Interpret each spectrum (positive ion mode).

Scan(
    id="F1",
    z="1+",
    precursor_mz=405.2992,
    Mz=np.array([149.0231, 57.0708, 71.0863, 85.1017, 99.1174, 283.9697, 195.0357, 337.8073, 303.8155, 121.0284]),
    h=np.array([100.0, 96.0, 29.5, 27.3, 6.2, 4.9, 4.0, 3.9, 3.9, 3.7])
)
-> Main product ions: 149.0231 C8H5O3+, 99.1174 C7H15+, 85.1017 C6H13+, 71.0863 C5H11+, 57.0708 C4H9+. Likely formula C25H40O4 ([M+H]+, ion C25H41O4+). Class: Benzene and substituted derivatives. Confidence 0.98. Elutes at 51.0 min.
Ranked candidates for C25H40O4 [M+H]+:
- 1-O-heptyl 2-O-(8-methylnonyl) benzene-1,2-dicarboxylate, CCCCCCCOC(=O)c1ccccc1C(=O)OCCCCCCCC(C)C: 0.20
- CC(C)CCCCCCCOC(=O)c1ccccc1C(=O)OCCCCC(C)C (in silico): 0.10
- CC(C)CCCCCCOC(=O)c1ccccc1C(=O)OCCCCCC(C)C: 0.05
- CCCCCCCCCCOC(=O)c1ccccc1C(=O)OC(C(C)C)C(C)C: 0.04
- something else: 0.61

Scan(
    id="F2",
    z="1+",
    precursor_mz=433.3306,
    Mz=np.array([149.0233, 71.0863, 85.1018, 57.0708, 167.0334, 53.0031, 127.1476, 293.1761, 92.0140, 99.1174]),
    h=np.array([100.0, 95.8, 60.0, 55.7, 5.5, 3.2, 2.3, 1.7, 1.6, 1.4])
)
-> Peaks explained: 167.0334 C8H7O4+, 149.0233 C8H5O3+, 85.1018 C6H13+, 71.0863 C5H11+, 57.0708 C4H9+. Likely formula C27H44O4 ([M+H]+, ion C27H45O4+). Confidence 0.92. Elutes at 51.3 min.
Ranked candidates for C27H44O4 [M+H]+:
- CC(C)CCCCCCCOC(=O)c1ccccc1C(=O)OCCCCCCC(C)C: 0.14
- 2-O-decyl 1-O-nonyl benzene-1,2-dicarboxylate, CCCCCCCCCCOC(=O)c1ccccc1C(=O)OCCCCCCCCC: 0.09
- something else: 0.77

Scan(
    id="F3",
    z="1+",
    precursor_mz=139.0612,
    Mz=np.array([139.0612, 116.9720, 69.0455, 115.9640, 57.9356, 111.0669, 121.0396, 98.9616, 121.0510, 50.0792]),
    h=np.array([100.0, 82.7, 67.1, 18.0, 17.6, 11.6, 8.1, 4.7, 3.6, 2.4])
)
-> Losses from the precursor: CO to 111.0669. Low-mass fragments fit 111.0669 C4H7N4+. Elutes at 50.6 min.

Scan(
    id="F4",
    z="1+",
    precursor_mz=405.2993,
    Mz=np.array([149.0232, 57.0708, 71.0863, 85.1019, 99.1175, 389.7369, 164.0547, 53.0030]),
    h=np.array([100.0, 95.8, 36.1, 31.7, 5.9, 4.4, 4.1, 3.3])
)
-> Fragments: 149.0232 C8H5O3+, 85.1019 C6H13+, 71.0863 C5H11+, 57.0708 C4H9+. Likely formula C25H40O4 ([M+H]+, ion C25H41O4+). Class: Benzene and substituted derivatives. Confidence 0.98. Elutes at 50.8 min.
Ranked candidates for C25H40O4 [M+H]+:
- 1-O-heptyl 2-O-(8-methylnonyl) benzene-1,2-dicarboxylate, CCCCCCCOC(=O)c1ccccc1C(=O)OCCCCCCCC(C)C: 0.20
- CC(C)CCCCCCCOC(=O)c1ccccc1C(=O)OCCCCC(C)C (in silico): 0.10
- CC(C)CCCCCCOC(=O)c1ccccc1C(=O)OCCCCCC(C)C: 0.05
- CCCCCCCCCCOC(=O)c1ccccc1C(=O)OC(C(C)C)C(C)C: 0.04
- something else: 0.61

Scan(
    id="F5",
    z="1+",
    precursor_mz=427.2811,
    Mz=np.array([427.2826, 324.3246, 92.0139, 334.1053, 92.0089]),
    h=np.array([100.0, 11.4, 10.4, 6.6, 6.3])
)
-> Ion formula C25H40NaO4+; adduct and structure open. This ion alone may not settle the call. Elutes at 50.5 min.

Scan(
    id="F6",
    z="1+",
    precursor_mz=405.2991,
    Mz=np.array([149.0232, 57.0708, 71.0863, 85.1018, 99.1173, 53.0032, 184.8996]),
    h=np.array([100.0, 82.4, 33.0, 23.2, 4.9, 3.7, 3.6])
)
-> Assigned ions: 149.0232 C8H5O3+, 57.0708 C4H9+. Likely formula C25H40O4 ([M+H]+, ion C25H41O4+). Confidence 0.98. Elutes at 50.6 min.
Ranked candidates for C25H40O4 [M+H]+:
- 1-O-heptyl 2-O-(8-methylnonyl) benzene-1,2-dicarboxylate, CCCCCCCOC(=O)c1ccccc1C(=O)OCCCCCCCC(C)C: 0.20
- CC(C)CCCCCCCOC(=O)c1ccccc1C(=O)OCCCCC(C)C (in silico): 0.10
- CC(C)CCCCCCOC(=O)c1ccccc1C(=O)OCCCCCC(C)C: 0.05
- CCCCCCCCCCOC(=O)c1ccccc1C(=O)OC(C(C)C)C(C)C: 0.04
- something else: 0.61

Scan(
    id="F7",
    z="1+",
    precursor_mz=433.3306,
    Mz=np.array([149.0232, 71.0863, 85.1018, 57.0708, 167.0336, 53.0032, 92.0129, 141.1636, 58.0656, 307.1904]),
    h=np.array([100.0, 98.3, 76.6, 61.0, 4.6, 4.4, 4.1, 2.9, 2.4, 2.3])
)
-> Fragments: 149.0232 C8H5O3+, 71.0863 C5H11+. Likely formula C27H44O4 ([M+H]+, ion C27H45O4+). Class: Benzene and substituted derivatives. Confidence 0.92. Elutes at 50.7 min.
Ranked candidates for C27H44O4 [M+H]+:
- CC(C)CCCCCCCOC(=O)c1ccccc1C(=O)OCCCCCCC(C)C: 0.14
- 2-O-decyl 1-O-nonyl benzene-1,2-dicarboxylate, CCCCCCCCCCOC(=O)c1ccccc1C(=O)OCCCCCCCCC: 0.09
- something else: 0.77

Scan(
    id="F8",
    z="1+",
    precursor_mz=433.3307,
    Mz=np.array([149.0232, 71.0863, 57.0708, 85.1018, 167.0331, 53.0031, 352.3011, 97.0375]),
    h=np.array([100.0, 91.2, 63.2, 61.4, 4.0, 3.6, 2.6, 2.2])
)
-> Main product ions: 149.0232 C8H5O3+, 71.0863 C5H11+, 57.0708 C4H9+. Likely formula C27H44O4 ([M+H]+, ion C27H45O4+). Confidence 0.92. Elutes at 50.9 min.
Ranked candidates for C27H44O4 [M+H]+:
- CC(C)CCCCCCCOC(=O)c1ccccc1C(=O)OCCCCCCC(C)C: 0.14
- 2-O-decyl 1-O-nonyl benzene-1,2-dicarboxylate, CCCCCCCCCCOC(=O)c1ccccc1C(=O)OCCCCCCCCC: 0.09
- something else: 0.77

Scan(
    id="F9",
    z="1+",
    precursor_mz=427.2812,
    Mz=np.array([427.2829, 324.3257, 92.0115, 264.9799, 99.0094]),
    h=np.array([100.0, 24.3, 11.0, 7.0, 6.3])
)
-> Ion formula C25H40NaO4+; adduct and structure open. This ion alone may not settle the call. Elutes at 50.9 min.

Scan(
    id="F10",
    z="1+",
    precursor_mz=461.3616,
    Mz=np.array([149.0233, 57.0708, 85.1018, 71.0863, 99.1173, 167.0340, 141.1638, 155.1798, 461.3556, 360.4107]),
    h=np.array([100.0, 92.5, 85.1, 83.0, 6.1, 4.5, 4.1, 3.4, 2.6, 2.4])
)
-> Fragments: 149.0233 C8H5O3+, 57.0708 C4H9+. Tentatively CC(C)CCCCCCCCOC(=O)c1ccccc1C(=O)OCCCCCCCC(C)C or a related isomer (C29H48O4, [M+H]+). Class: Benzene and substituted derivatives. Confidence 0.51. Elutes at 50.7 min.
Ranked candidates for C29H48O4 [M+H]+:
- CC(C)CCCCCCCCOC(=O)c1ccccc1C(=O)OCCCCCCCC(C)C: 0.16
- 1-O-decyl 2-O-undecyl benzene-1,2-dicarboxylate, CCCCCCCCCCCOC(=O)c1ccccc1C(=O)OCCCCCCCCCC: 0.08
- CC(C)CCCCCCCCCCOC(=O)c1ccccc1C(=O)OCCCCCC(C)C: 0.05
- 1-O-decyl 2-O-(9-methyldecyl) benzene-1,2-dicarboxylate, CCCCCCCCCCOC(=O)c1ccccc1C(=O)OCCCCCCCCC(C)C: 0.04
- 2-O-(8-methylnonyl) 1-O-undecyl benzene-1,2-dicarboxylate, CCCCCCCCCCCOC(=O)c1ccccc1C(=O)OCCCCCCCC(C)C: 0.03
- something else: 0.64

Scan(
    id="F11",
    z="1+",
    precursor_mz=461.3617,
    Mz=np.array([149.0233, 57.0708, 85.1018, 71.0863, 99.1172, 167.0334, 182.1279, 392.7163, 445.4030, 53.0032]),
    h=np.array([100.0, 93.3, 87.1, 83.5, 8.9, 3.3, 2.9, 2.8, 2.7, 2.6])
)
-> Fragment formulas: 149.0233 C8H5O3+, 85.1018 C6H13+, 71.0863 C5H11+, 57.0708 C4H9+. Tentatively CC(C)CCCCCCCCOC(=O)c1ccccc1C(=O)OCCCCCCCC(C)C or a related isomer (C29H48O4, [M+H]+). Class: Benzene and substituted derivatives. Confidence 0.51. Elutes at 51.1 min.
Ranked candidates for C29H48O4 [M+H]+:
- CC(C)CCCCCCCCOC(=O)c1ccccc1C(=O)OCCCCCCCC(C)C: 0.16
- 1-O-decyl 2-O-undecyl benzene-1,2-dicarboxylate, CCCCCCCCCCCOC(=O)c1ccccc1C(=O)OCCCCCCCCCC: 0.08
- CC(C)CCCCCCCCCCOC(=O)c1ccccc1C(=O)OCCCCCC(C)C: 0.05
- 1-O-decyl 2-O-(9-methyldecyl) benzene-1,2-dicarboxylate, CCCCCCCCCCOC(=O)c1ccccc1C(=O)OCCCCCCCCC(C)C: 0.04
- 2-O-(8-methylnonyl) 1-O-undecyl benzene-1,2-dicarboxylate, CCCCCCCCCCCOC(=O)c1ccccc1C(=O)OCCCCCCCC(C)C: 0.03
- something else: 0.64

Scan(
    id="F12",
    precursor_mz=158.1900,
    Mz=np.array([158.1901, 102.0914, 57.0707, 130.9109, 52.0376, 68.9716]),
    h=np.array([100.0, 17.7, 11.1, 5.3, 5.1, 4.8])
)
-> Ion formula C10H24N+; adduct and structure open. Elutes at 50.9 min.

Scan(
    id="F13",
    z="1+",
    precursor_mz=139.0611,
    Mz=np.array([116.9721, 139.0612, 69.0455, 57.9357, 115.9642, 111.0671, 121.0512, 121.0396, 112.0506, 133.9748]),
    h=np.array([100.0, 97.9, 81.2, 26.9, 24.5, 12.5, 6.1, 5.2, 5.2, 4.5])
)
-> Losses from the precursor: CO to 111.0671. Low-mass fragments fit 121.0512 C5H5N4+, 112.0506 C4H6N3O+, 111.0671 C4H7N4+. Elutes at 51.0 min.

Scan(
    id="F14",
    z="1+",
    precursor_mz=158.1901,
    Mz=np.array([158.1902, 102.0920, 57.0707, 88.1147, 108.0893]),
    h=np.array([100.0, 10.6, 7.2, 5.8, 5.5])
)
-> Ion formula C10H24N+; adduct and structure open. Elutes at 51.2 min.

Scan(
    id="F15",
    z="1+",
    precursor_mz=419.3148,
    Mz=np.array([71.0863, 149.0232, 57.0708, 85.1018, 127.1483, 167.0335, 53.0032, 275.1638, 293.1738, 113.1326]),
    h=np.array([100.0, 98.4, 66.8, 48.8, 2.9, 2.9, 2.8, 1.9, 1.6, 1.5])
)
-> Low-mass fragments fit 149.0232 C8H5O3+, 85.1018 C6H13+. Often a marker: 149.0232 (phthalate); isomers are possible. Elutes at 50.7 min.

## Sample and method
MS platform: Q Exactive
Sample: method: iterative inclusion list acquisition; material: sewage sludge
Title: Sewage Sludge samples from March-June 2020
